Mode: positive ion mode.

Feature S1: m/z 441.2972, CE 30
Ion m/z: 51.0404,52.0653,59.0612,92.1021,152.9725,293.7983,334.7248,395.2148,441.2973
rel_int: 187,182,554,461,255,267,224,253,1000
Ion formula C26H42NaO4+; adduct and structure open. This ion alone may not settle the call. Some main peaks are unassigned, so the spectrum may be mixed. RT 2.6 min.

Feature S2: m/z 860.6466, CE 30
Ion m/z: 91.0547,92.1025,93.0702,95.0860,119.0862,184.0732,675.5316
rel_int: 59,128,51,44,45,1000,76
By mass alone: 93.0702 C7H9+, 91.0547 C7H7+. RT 2.7 min.

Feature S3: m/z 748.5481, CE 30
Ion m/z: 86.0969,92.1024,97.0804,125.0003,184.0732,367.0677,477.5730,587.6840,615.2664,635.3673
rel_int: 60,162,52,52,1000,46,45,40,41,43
Candidate ion formulas, none certain: C40H79NO9P+ 0.71. The first would be C40H78NO9P as [M+H]+. If C40H79NO9P+: peaks explained: 184.0732 C5H15NO4P+, 125.0003 C2H6O4P+, 86.0969 C5H12N+. RT 2.5 min.

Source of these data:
Organism or sample type: Homo sapiens
Acquired on: Thermo Q Exactive Orbitrap
Study design: Human CD34+ derived erythroid cells were CRISPR edited to delete GLUT1 (SLC2A1) or given a non-targeting guide, then differentiated into reticulocytes. Metabolomics and lipidomics were run to find metabolic changes from GLUT1 absence.
Sample: method: lipidomics, positive mode; extract: MeOH:MeCN:H2O (5:3:2); material: cultured CD34+-derived reticulocytes
Dataset: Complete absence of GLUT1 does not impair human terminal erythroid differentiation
